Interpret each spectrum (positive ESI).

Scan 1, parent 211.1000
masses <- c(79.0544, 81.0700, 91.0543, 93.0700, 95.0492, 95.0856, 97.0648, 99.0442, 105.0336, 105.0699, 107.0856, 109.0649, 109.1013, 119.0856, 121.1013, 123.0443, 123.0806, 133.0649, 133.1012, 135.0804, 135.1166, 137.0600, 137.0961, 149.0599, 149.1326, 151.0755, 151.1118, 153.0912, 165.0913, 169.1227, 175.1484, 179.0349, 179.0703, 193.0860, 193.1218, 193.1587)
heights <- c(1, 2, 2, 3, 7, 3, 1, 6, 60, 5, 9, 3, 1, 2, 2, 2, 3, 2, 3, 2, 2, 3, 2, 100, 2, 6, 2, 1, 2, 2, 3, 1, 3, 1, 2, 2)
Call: Low-mass fragments fit 107.0856 C8H11+. Observed at 5.7 min.

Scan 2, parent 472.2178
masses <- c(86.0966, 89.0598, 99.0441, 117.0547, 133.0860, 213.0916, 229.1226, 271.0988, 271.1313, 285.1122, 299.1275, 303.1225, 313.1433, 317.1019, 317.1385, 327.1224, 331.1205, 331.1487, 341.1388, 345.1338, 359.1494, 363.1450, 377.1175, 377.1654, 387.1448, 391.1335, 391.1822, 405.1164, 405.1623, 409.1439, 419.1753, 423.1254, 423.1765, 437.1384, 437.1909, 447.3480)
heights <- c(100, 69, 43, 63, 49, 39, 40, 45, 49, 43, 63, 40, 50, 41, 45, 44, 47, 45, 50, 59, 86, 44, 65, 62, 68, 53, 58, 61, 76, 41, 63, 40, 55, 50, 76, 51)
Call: Ion formula C22H34NO10+; adduct and structure open. Observed at 5.8 min.

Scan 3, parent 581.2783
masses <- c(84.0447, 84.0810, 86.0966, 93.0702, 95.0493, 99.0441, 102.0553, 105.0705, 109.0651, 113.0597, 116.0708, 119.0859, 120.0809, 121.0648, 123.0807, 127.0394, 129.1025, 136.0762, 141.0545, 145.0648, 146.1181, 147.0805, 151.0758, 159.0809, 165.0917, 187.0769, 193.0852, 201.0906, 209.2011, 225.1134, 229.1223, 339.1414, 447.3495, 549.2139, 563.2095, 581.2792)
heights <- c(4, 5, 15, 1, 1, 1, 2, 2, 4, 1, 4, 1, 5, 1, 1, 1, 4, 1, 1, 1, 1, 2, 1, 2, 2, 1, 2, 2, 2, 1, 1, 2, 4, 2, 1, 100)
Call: Low-mass fragments fit 151.0758 C9H11O2+, 146.1181 C7H16NO2+, 141.0545 C7H9O3+, 136.0762 C8H10NO+, 129.1025 C6H13N2O+, 127.0394 C6H7O3+, 123.0807 C8H11O+, 121.0648 C8H9O+, 120.0809 C8H10N+, 119.0859 C9H11+, 116.0708 C5H10NO2+, 113.0597 C6H9O2+, 109.0651 C7H9O+, 102.0553 C4H8NO2+, 99.0441 C5H7O2+, 95.0493 C6H7O+, 93.0702 C7H9+, 86.0966 C5H12N+, 84.0810 C5H10N+, 84.0447 C4H6NO+. Commonly read as 120.0809 (phenylalanine immonium), 86.0966 (leucine or isoleucine immonium), 84.0810 (lysine or pipecolate immonium), though other structures fit. Observed at 5.8 min.

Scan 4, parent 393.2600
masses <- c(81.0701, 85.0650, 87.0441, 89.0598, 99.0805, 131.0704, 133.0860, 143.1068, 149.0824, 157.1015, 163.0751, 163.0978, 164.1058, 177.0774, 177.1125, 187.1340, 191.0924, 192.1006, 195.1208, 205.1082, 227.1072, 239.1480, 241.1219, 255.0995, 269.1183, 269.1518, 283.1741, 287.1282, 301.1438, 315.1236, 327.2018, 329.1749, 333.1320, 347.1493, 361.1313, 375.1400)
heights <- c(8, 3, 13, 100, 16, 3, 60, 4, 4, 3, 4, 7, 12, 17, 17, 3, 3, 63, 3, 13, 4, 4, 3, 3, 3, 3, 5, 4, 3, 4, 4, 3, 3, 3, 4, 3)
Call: Low-mass fragments fit 163.0978 C8H11N4+, 133.0860 C6H13O3+, 99.0805 C6H11O+, 89.0598 C4H9O2+, 87.0441 C4H7O2+, 81.0701 C6H9+. Commonly read as 133.0860 (polyethylene glycol unit), 89.0598 (polyethylene glycol unit), though other structures fit. Observed at 5.8 min.

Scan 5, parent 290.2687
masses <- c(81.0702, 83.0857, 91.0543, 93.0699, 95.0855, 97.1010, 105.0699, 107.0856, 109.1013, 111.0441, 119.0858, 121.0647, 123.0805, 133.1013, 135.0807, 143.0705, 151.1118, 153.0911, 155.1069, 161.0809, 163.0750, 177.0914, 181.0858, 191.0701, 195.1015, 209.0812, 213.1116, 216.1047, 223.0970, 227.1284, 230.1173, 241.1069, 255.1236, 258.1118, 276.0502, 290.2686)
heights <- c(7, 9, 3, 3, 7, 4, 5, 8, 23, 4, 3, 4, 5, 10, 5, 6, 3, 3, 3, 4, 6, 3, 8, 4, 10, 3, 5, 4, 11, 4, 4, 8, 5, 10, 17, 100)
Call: Low-mass fragments fit 83.0857 C6H11+, 81.0702 C6H9+. Observed at 5.8 min.

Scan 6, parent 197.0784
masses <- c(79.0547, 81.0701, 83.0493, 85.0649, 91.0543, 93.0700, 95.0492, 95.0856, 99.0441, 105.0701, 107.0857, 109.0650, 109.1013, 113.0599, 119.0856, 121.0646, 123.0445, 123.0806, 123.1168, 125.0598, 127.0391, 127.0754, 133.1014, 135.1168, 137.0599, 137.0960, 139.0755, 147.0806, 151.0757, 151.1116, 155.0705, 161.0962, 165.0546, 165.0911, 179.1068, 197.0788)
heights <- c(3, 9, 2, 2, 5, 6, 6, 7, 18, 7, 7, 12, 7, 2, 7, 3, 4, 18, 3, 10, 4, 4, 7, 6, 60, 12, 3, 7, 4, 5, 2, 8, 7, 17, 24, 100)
label <- c("C6H7+", "C6H9+", NA, NA, "C7H7+", "C7H9+", "C6H7O+", "C7H11+", "C5H7O2+ loss of C3H7NaO2", "C8H9+ loss of H5NaO4", NA, "C7H9O+ loss of CH5NaO3", NA, NA, NA, "C8H9O+ loss of H5NaO3", "C7H7O2+ loss of CH7NaO2", "C8H11O+ loss of H3NaO3", NA, "C7H9O2+ loss of CH5NaO2", "C6H7O3+ loss of C2H7NaO", "C7H11O2+ loss of CH3NaO2", NA, NA, "C8H9O2+ loss of H5NaO2", NA, "C8H11O2+ loss of H3NaO2", NA, NA, NA, NA, NA, NA, NA, NA, "C8H14NaO4+ (precursor)")
Call: Ion formula probably C8H14NaO4+. A better scan would help confirm this. Observed at 5.9 min.

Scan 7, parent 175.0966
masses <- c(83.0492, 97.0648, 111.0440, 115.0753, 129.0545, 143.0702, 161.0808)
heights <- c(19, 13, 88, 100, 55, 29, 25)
label <- c("C5H7O+ loss of C3H8O3", "C6H9O+ loss of C2H6O3", "C6H7O2+ loss of C2H8O2", "C6H11O2+ from *CCCCC(=O)OC", "C6H9O3+ loss of C2H6O", "C7H11O3+ loss of CH4O", "C7H13O4+ loss of CH2")
Call: Likely Dimethyl adipate, COC(=O)CCCCC(=O)OC (C8H14O4, [M+H]+). Observed at 5.9 min.
Chance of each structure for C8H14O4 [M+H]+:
  Dimethyl adipate, COC(=O)CCCCC(=O)OC, p=0.75
  none of these, p=0.25

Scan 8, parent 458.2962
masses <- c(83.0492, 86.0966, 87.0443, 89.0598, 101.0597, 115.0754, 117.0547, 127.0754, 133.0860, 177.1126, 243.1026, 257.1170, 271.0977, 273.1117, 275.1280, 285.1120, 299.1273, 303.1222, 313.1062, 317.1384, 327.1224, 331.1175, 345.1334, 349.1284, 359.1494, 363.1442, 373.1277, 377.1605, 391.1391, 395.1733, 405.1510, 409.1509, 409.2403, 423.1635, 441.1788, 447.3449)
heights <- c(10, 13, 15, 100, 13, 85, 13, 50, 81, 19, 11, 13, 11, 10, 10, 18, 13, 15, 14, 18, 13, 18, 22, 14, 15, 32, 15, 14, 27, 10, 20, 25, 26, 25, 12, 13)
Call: Ion formula probably C20H44NO10+. A better scan would help confirm this. Observed at 5.9 min.

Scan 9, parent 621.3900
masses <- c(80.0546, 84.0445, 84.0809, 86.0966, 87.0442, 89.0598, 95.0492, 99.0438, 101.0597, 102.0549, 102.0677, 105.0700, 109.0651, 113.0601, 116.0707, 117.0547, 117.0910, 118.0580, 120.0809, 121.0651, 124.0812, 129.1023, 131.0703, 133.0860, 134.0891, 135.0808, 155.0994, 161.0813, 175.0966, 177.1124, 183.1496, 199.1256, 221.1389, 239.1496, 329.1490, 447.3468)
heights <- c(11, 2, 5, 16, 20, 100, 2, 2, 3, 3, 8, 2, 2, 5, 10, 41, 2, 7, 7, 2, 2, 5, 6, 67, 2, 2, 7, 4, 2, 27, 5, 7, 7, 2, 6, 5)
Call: Ion formula probably C27H58NO14+. What was isolated is the M+1 isotope of that ion. Observed at 5.9 min.

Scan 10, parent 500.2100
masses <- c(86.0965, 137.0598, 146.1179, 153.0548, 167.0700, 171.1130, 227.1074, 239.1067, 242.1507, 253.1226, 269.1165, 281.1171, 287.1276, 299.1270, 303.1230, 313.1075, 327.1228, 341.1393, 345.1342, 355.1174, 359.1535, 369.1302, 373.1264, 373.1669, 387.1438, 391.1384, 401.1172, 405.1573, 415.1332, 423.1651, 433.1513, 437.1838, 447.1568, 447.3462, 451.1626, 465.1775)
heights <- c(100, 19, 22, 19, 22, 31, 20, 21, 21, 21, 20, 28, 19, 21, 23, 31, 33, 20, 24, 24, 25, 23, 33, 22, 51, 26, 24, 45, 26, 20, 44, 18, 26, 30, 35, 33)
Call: Low-mass fragments fit 171.1130 C8H15N2O2+, 153.0548 C8H9O3+, 146.1179 C7H16NO2+, 137.0598 C8H9O2+, 86.0965 C5H12N+. Commonly read as 86.0965 (leucine or isoleucine immonium), though other structures fit. Observed at 5.9 min.

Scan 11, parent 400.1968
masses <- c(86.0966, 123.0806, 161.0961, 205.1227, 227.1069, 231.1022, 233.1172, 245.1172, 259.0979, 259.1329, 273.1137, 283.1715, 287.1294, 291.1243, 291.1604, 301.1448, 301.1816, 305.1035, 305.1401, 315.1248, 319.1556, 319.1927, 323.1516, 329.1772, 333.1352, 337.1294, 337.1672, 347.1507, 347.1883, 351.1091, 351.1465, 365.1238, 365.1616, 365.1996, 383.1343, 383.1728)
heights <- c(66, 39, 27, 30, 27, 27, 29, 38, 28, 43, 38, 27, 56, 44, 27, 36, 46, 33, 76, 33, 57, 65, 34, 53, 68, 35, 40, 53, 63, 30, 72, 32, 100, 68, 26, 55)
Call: Ion formula C19H30NO8+; adduct and structure open. Observed at 5.9 min.

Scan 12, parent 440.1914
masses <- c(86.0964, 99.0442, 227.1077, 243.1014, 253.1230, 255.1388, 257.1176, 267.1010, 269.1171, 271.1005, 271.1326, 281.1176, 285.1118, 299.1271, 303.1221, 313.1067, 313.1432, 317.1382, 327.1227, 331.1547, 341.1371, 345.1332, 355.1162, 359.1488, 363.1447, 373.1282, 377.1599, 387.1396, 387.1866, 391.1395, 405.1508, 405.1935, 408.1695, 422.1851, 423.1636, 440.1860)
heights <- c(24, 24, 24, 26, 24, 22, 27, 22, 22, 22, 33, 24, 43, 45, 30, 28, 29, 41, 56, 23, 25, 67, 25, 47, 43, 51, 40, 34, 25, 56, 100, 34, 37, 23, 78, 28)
label <- c(NA, "C5H7O2+", "C15H15O2+", "C15H15O3+", NA, "C17H19O2+", "C16H17O3+", NA, NA, NA, "C17H19O3+", "C18H17O3+", NA, "C18H19O4+", "C17H19O5+", "C18H17O5+", "C19H21O4+", "C18H21O5+", "C19H19O5+", "C19H23O5+", NA, "C19H21O6+ loss of C2H9NO3", NA, "C20H23O6+ loss of CH7NO3", "C19H23O7+ loss of C2H7NO2", "C20H21O7+ loss of CH9NO2", "C20H25O7+ loss of CH5NO2", NA, NA, "C20H23O8+ loss of CH7NO", NA, NA, NA, NA, NA, NA)
Call: Ion formula C21H30NO9+; adduct and structure open. Observed at 5.9 min.

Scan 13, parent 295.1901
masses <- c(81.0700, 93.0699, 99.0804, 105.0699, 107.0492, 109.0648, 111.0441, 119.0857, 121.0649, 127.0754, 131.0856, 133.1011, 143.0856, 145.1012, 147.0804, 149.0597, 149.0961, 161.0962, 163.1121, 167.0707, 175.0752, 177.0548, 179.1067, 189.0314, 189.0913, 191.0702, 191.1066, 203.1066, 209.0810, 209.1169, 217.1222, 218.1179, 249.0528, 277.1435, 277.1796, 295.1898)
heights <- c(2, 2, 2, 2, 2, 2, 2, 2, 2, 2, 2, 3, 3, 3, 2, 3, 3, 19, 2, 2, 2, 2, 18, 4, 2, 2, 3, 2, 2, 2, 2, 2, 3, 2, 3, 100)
label <- c("C6H9+", "C7H9+", "C6H11O+", "C8H9+", "C7H7O+", "C7H9O+", "C6H7O2+", "C9H11+", "C8H9O+", "C7H11O2+", "C10H11+", "C10H13+", "C11H11+", "C11H13+", "C10H11O+", "C9H9O2+", "C10H13O+", "C11H13O+", "C11H15O+", "C9H11O3+", NA, NA, "C11H15O2+", NA, NA, NA, "C12H15O2+", NA, "C11H13O4+ loss of C6H14", "C12H17O3+ loss of C5H10O", "C14H17O2+ loss of C3H10O2", NA, NA, NA, "C17H25O3+ loss of H2O", "C17H27O4+ (precursor)")
Call: Likely formula C17H26O4 ([M+H]+, ion C17H27O4+). Observed at 6.0 min.

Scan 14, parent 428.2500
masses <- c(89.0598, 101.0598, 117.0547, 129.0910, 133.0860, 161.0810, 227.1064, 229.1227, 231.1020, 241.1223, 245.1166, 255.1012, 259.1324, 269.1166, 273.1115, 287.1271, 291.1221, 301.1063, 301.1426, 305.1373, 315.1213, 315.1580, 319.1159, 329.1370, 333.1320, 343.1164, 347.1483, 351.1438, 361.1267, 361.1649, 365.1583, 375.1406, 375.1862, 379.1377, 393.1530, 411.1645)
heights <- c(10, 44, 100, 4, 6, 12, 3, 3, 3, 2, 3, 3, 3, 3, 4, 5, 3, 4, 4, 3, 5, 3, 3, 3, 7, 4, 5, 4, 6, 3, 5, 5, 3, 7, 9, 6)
label <- c("C4H9O2+", "C5H9O2+", "C5H9O3+", NA, "C6H13O3+", "C7H13O4+", NA, NA, NA, NA, NA, NA, NA, NA, NA, NA, NA, NA, NA, NA, NA, NA, NA, NA, NA, NA, NA, NA, NA, NA, NA, NA, NA, NA, NA, NA)
Call: Ion formula probably C18H38NO10+. A better scan would help confirm this. Observed at 6.0 min.

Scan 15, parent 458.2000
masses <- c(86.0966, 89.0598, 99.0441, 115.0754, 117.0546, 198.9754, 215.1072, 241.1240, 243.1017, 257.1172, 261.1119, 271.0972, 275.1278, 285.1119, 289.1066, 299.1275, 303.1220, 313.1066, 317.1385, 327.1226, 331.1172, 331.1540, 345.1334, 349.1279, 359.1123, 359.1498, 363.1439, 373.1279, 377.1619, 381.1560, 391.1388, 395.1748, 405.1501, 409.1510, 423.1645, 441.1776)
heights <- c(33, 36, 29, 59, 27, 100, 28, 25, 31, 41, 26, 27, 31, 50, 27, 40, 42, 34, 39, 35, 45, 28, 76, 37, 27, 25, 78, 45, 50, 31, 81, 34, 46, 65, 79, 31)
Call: Low-mass fragments fit 117.0546 C5H9O3+, 115.0754 C6H11O2+, 99.0441 C5H7O2+, 89.0598 C4H9O2+, 86.0966 C5H12N+. Commonly read as 89.0598 (polyethylene glycol unit), 86.0966 (leucine or isoleucine immonium), though other structures fit. Observed at 6.0 min.

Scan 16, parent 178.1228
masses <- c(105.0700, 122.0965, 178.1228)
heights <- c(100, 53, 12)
label <- c("C8H9+ loss of C3H7NO", "C8H12N+ loss of C3H4O", "C11H16NO+ (precursor)")
Call: Tentatively N-Phenethylpropionamide, CCC(=O)NCCc1ccccc1 (C11H15NO, [M+H]+). Observed at 6.0 min.
Chance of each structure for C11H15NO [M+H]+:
  N-Phenethylpropionamide, CCC(=O)NCCc1ccccc1, p=0.56
  none of these, p=0.44

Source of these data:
Source given for the study: environmental samples
Mass spectrometer: Q Exactive
Setting: coral reef, Moorea
Material: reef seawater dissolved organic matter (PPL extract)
Extract: solid-phase extraction (PPL)
Dataset: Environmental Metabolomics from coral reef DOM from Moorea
